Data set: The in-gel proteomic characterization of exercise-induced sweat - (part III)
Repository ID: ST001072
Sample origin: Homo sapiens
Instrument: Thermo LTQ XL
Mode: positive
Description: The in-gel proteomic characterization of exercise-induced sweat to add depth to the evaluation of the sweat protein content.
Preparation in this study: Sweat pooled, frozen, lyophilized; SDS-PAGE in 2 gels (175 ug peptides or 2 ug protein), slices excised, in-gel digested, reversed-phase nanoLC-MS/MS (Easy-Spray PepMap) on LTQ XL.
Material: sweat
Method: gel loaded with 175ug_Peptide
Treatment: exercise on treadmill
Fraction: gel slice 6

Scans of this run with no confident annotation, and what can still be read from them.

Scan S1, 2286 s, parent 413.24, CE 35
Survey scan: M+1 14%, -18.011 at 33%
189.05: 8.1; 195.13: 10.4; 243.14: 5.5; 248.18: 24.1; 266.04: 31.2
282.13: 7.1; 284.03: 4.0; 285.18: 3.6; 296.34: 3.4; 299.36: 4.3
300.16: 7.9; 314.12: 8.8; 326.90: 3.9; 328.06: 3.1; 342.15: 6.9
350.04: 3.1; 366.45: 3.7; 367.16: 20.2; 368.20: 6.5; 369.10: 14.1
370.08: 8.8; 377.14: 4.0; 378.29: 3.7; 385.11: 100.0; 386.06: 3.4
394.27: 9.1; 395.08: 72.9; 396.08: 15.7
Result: Tentative composition C19H33N4O6+. This spectrum alone may not be enough to confirm it.

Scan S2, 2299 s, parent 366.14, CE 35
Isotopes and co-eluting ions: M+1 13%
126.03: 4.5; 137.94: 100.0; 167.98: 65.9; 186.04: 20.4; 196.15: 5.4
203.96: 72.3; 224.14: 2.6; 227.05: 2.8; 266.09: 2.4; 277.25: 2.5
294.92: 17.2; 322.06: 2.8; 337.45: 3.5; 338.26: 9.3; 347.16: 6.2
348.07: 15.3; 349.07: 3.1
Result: Tentative composition C14H24NO10+. This spectrum alone may not be enough to confirm it.

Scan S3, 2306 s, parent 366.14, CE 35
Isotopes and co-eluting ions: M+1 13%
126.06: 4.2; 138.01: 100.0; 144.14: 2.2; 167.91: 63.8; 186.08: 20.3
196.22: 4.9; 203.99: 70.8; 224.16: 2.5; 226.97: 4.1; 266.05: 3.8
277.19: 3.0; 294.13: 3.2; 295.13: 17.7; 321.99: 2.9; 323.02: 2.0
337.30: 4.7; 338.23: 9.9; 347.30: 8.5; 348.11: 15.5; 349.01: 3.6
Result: Tentative composition C14H24NO10+. This spectrum alone may not be enough to confirm it.

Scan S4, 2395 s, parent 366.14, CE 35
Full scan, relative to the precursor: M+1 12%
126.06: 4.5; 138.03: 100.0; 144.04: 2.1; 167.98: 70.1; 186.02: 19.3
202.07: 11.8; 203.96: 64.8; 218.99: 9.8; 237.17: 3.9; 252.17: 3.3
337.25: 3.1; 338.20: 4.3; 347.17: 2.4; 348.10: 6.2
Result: [M+H-H2O]+ of C14H25NO11; a weak lead is Glycan Lacto-N-biose, CC(=O)NC1C(O)OC(CO)C(O)C1OC1OC(CO)C(O)C(O)C1O or something close to it. This spectrum alone may not be enough to confirm it.
Structure candidates for C14H25NO11 [M+H-H2O]+, most likely first: Glycan Lacto-N-biose, CC(=O)NC1C(O)OC(CO)C(O)C1OC1OC(CO)C(O)C(O)C1O 0.14 | Gal.beta.1-4GlcNAc, CC(=O)NC1C(O)OC(CO)C(OC2OC(CO)C(O)C(O)C2O)C1O 0.05 | GlcNAcbeta1-3Galbeta, CC(=O)NC1C(OC2C(O)C(O)OC(CO)C2O)OC(CO)C(O)C1O 0.03 | beta-Galp-(1->6)-GlcNAcp, CC(=O)NC1C(O)OC(COC2OC(CO)C(O)C(O)C2O)C(O)C1O 0.03 | beta-GalNAc-(1->4)-Gal, CC(=O)NC1C(OC2C(CO)OC(O)C(O)C2O)OC(CO)C(O)C1O 0.03 | none of these 0.72

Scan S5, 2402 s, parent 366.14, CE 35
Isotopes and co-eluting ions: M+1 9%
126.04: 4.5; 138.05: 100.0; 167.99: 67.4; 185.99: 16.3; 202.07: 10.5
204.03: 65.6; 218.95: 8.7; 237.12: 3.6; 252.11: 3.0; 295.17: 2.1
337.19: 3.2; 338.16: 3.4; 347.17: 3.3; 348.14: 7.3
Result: Tentative composition C14H24NO10+. This spectrum alone may not be enough to confirm it.

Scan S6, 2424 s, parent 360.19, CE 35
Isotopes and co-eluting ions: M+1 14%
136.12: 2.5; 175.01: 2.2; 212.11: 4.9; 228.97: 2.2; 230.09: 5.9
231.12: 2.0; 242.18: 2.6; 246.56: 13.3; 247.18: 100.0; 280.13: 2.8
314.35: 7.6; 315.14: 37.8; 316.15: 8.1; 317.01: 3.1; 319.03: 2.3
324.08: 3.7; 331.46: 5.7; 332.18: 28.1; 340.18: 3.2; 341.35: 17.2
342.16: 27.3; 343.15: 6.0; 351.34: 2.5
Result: Tentative composition C19H26N3O4+. This spectrum alone may not be enough to confirm it.

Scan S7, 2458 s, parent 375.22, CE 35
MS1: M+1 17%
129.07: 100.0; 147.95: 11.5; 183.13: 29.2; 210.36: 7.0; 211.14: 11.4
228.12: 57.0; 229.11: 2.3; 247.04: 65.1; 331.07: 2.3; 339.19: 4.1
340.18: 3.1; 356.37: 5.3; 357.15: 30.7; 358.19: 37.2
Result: Tentative composition C16H31N4O6+. This spectrum alone may not be enough to confirm it.

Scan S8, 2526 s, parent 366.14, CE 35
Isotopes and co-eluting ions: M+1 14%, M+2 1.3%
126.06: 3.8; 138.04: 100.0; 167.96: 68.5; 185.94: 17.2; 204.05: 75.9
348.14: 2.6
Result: Tentative composition C14H24NO10+. This spectrum alone may not be enough to confirm it.

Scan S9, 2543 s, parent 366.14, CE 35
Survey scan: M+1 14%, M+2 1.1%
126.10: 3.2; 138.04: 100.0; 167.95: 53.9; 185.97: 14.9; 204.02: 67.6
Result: Tentative composition C14H24NO10+. This spectrum alone may not be enough to confirm it.

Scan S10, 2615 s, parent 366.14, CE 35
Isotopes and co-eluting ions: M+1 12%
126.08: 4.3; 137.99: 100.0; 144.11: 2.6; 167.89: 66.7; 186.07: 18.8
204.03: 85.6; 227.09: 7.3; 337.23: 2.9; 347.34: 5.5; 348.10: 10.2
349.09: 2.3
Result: Tentative composition C14H24NO10+. This spectrum alone may not be enough to confirm it.

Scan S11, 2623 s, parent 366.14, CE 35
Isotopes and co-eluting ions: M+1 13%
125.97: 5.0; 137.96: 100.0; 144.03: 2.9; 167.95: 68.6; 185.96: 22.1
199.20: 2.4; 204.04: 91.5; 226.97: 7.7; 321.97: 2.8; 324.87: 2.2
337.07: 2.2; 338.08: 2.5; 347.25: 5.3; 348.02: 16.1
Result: Tentative composition C14H24NO10+. This spectrum alone may not be enough to confirm it.

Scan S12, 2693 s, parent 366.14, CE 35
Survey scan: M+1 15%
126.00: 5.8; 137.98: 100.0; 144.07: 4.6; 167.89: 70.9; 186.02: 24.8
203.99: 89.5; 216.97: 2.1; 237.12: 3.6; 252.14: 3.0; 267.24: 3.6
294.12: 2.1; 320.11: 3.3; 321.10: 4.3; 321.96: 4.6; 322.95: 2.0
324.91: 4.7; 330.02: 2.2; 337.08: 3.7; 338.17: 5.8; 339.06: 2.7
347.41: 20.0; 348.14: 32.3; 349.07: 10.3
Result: Tentative composition C14H24NO10+. This spectrum alone may not be enough to confirm it.

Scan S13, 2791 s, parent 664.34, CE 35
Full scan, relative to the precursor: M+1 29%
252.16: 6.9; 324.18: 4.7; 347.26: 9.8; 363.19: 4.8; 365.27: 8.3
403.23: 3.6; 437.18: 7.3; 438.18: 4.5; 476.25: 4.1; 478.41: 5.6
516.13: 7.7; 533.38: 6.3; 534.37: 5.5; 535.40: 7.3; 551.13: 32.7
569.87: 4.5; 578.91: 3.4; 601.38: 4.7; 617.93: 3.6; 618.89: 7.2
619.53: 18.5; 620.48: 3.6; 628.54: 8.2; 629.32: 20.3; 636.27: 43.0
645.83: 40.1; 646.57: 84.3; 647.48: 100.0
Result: Tentative composition C38H50NO9+. This spectrum alone may not be enough to confirm it.

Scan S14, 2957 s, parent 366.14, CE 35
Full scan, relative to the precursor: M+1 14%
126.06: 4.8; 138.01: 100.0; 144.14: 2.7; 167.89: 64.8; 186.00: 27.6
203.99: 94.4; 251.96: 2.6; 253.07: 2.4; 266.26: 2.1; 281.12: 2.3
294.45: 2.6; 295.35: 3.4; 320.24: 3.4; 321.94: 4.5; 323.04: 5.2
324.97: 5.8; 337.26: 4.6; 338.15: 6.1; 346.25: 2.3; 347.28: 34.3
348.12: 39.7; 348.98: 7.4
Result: Tentative composition C14H24NO10+. This spectrum alone may not be enough to confirm it.

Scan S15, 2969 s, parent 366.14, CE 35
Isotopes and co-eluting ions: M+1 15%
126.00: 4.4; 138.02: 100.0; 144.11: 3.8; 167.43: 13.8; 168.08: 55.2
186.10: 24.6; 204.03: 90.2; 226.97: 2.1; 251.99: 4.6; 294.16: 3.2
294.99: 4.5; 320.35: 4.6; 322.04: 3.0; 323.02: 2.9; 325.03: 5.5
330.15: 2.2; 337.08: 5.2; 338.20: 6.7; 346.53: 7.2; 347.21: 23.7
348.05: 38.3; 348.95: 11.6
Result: [M+H-H2O]+ of C14H25NO11; a weak lead is Glycan Lacto-N-biose, CC(=O)NC1C(O)OC(CO)C(O)C1OC1OC(CO)C(O)C(O)C1O or something close to it. This spectrum alone may not be enough to confirm it.
Structure candidates for C14H25NO11 [M+H-H2O]+, most likely first: Glycan Lacto-N-biose, CC(=O)NC1C(O)OC(CO)C(O)C1OC1OC(CO)C(O)C(O)C1O 0.14 | Gal.beta.1-4GlcNAc, CC(=O)NC1C(O)OC(CO)C(OC2OC(CO)C(O)C(O)C2O)C1O 0.05 | GlcNAcbeta1-3Galbeta, CC(=O)NC1C(OC2C(O)C(O)OC(CO)C2O)OC(CO)C(O)C1O 0.03 | beta-Galp-(1->6)-GlcNAcp, CC(=O)NC1C(O)OC(COC2OC(CO)C(O)C(O)C2O)C(O)C1O 0.03 | beta-GalNAc-(1->4)-Gal, CC(=O)NC1C(OC2C(CO)OC(O)C(O)C2O)OC(CO)C(O)C1O 0.03 | none of these 0.72
